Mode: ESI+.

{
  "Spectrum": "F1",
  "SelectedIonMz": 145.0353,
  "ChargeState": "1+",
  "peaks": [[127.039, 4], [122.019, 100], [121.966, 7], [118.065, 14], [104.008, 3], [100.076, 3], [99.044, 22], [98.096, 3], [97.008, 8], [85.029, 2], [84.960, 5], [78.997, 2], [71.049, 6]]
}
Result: Unassigned. It comes off at 1.8 min.

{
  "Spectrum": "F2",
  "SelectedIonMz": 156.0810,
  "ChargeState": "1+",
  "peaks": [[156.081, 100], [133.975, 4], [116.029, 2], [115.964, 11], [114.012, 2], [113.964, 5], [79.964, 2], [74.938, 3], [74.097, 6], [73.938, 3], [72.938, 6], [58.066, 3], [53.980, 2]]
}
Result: Not annotated. It comes off at 1.9 min.

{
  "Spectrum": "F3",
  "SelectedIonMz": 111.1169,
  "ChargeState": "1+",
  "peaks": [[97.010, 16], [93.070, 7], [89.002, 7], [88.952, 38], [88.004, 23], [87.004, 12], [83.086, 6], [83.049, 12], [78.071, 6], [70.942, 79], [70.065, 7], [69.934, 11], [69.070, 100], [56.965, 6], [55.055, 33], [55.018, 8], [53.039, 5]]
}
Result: Ion formula C8H15+; adduct and structure open. A better scan would help confirm this. It comes off at 1.9 min.

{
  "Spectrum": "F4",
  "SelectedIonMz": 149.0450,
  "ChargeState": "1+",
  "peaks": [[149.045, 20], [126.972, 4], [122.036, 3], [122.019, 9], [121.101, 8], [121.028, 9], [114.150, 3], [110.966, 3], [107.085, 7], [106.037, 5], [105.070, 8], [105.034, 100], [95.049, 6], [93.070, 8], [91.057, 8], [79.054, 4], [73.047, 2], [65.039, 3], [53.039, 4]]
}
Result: Unknown. It comes off at 2.1 min.

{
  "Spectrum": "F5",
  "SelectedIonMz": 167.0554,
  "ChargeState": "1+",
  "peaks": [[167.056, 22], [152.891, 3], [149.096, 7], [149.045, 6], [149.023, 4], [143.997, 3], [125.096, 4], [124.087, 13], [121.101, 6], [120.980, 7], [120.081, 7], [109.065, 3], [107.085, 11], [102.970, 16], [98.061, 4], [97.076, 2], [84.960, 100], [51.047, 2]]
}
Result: No annotation. It comes off at 2.1 min.

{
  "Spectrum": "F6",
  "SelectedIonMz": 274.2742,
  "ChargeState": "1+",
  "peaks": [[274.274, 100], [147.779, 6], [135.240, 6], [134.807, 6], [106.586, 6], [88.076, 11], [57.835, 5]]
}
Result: Ion formula C16H36NO2+; adduct and structure open. A better scan would help confirm this. It comes off at 2.2 min.

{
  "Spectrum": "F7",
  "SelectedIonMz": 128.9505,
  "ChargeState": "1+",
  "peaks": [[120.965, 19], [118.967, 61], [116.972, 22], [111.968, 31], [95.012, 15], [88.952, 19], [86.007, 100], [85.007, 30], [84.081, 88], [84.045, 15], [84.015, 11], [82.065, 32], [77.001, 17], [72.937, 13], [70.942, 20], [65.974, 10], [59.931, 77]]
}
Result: Unassigned. It comes off at 2.2 min.

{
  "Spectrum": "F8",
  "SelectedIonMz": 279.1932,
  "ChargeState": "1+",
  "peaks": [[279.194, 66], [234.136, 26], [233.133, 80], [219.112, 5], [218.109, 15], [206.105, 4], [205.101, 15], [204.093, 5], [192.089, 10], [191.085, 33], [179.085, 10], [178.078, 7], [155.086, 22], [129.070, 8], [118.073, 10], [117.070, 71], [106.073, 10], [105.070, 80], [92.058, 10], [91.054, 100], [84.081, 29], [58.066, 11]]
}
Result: Ion formula probably C20H24N+. The selected precursor is its M+1 isotope peak. (p = 0.85). It comes off at 2.2 min.

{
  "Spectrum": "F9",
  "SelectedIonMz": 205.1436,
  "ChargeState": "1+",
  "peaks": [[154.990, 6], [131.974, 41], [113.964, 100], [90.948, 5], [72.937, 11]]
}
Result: Likely inorganic or metal-containing ion. (p = 0.80). It comes off at 2.3 min.

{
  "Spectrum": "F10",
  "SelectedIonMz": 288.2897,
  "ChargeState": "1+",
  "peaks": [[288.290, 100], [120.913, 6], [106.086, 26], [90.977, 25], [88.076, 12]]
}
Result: Ion formula C17H38NO2+; adduct and structure open. (p = 1.00). It comes off at 2.4 min.
Annotated peaks: 88.076 = C4H10NO+; 106.086 = C4H12NO2+; 288.290 = C17H38NO2+ precursor
Candidates for C17H34O2 [M+NH4]+, with the chance of each: Methyl hexadecanoate, CCCCCCCCCCCCCCCC(=O)OC, p=30%; FA 17:0, CCCCCCCCCCCCCCCCC(=O)O, p=15%; none of these, p=55%

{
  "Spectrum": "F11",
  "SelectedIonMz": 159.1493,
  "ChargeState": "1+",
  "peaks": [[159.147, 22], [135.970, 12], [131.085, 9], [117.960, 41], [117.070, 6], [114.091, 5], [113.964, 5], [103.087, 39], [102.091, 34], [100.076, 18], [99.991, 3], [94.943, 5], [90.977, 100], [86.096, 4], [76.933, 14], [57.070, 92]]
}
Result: Ion formula C8H19N2O+; adduct and structure open. (p = 1.00). It comes off at 2.4 min.
Annotated peaks: 57.070 = C4H9+; 86.096 = C5H12N+ (C3H7NO lost); 100.076 = C5H10NO+ (C3H9N lost); 102.091 = C5H12NO+ (C3H7N lost); 103.087 = C4H11N2O+ (C4H8 lost); 114.091 = C6H12NO+ (C2H7N lost)

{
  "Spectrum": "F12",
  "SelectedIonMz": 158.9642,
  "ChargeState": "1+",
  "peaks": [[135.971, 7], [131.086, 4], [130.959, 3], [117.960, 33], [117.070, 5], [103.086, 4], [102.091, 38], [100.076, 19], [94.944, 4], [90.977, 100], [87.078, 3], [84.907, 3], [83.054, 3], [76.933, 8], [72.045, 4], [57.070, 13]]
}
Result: Not annotated. It comes off at 2.5 min.

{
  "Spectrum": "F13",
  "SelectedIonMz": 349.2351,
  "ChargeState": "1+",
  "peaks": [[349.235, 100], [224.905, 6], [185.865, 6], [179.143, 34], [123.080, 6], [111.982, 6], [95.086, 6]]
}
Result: Unknown. It comes off at 2.5 min.

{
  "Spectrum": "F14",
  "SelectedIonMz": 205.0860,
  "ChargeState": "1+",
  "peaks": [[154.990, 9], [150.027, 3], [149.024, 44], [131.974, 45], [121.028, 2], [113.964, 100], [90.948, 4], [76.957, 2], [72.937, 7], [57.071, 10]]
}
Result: Ion formula C12H13O3+; adduct and structure open. Some main peaks are unassigned, so the spectrum may be mixed. It comes off at 2.6 min.

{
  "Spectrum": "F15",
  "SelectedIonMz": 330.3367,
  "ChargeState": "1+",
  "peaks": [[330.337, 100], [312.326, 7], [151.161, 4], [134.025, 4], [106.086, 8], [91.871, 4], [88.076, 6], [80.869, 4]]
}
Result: Ion formula probably C20H44NO2+. This spectrum alone may not be enough to confirm it. (p = 0.66). It comes off at 2.6 min.
Annotated peaks: 88.076 = C4H10NO+; 106.086 = C4H12NO2+; 312.326 = C20H42NO+ (H2O lost); 330.337 = C20H44NO2+ precursor

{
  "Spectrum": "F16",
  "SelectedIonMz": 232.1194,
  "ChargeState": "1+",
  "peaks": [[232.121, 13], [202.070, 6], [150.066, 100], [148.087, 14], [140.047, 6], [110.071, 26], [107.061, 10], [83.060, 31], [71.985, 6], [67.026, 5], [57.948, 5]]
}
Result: Ion formula probably C11H14N5O+. This spectrum alone may not be enough to confirm it. (p = 0.70). It comes off at 2.7 min.
Annotated peaks: 83.060 = C4H7N2+; 107.061 = C6H7N2+; 110.071 = C5H8N3+; 148.087 = C8H10N3+ (C3H4N2O lost); 150.066 = C7H8N3O+ (C4H6N2 lost); 232.121 = C11H14N5O+ precursor

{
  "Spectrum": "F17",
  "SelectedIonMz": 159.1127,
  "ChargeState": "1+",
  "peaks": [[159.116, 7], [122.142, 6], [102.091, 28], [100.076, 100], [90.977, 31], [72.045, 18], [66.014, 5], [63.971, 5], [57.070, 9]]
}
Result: C7H15N2O2+; most likely C7H14N2O2 as [M+H]+. No structure assigned. (p = 0.85). It comes off at 2.8 min.
Annotated peaks: 57.070 = C4H9+; 72.045 = C3H6NO+ (C4H9NO lost); 100.076 = C5H10NO+ (C2H5NO lost); 102.091 = C5H12NO+ (C2H3NO lost)

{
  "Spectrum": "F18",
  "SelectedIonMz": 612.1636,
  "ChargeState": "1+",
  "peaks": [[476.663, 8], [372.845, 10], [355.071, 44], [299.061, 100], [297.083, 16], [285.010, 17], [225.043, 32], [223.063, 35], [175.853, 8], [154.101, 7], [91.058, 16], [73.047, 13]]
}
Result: Likely siloxane background ion. (p = 0.95). It comes off at 3.1 min.

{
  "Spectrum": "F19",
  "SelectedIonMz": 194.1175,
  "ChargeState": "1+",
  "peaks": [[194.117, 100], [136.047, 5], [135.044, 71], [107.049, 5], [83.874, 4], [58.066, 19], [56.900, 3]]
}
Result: Tentatively (4-carboxyphenyl)methyl-trimethylazanium, C[N+](C)(C)Cc1ccc(C(=O)O)cc1 or a related isomer (C11H16NO2, [M]+). (p = 0.52). It comes off at 3.2 min.
Annotated peaks: 58.066 = C3H8N+; 107.049 = C7H7O+ (C4H9NO lost); 135.044 = C8H7O2+ (C3H9N lost); 194.117 = C11H16NO2+ precursor
Candidates for C11H16NO2 [M]+, with the chance of each: (4-carboxyphenyl)methyl-trimethylazanium, C[N+](C)(C)Cc1ccc(C(=O)O)cc1, p=35%; (3-carboxyphenyl)methyl-trimethylazanium, C[N+](C)(C)Cc1cccc(C(=O)O)c1, p=6%; none of these, p=59%

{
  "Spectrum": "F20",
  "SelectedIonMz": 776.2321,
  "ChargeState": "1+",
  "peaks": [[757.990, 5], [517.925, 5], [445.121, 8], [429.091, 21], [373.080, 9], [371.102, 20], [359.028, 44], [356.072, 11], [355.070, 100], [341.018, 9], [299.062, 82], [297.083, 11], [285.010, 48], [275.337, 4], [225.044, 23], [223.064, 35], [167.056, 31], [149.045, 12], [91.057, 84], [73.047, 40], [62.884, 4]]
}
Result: Likely siloxane background ion. (p = 0.95). It comes off at 3.2 min.

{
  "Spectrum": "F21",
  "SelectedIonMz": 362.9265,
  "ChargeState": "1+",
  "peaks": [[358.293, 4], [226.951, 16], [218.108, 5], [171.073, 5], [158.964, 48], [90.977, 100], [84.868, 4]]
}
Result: Likely salt cluster ion: C5H5O10Na6+. (p = 0.94). It comes off at 3.5 min.

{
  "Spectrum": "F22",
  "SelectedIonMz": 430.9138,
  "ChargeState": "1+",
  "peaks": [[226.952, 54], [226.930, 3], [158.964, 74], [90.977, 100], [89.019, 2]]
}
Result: Likely salt cluster ion: C6H6O12Na7+. (p = 0.84). It comes off at 3.7 min.

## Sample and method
Mass spectrometer: Q Exactive
Run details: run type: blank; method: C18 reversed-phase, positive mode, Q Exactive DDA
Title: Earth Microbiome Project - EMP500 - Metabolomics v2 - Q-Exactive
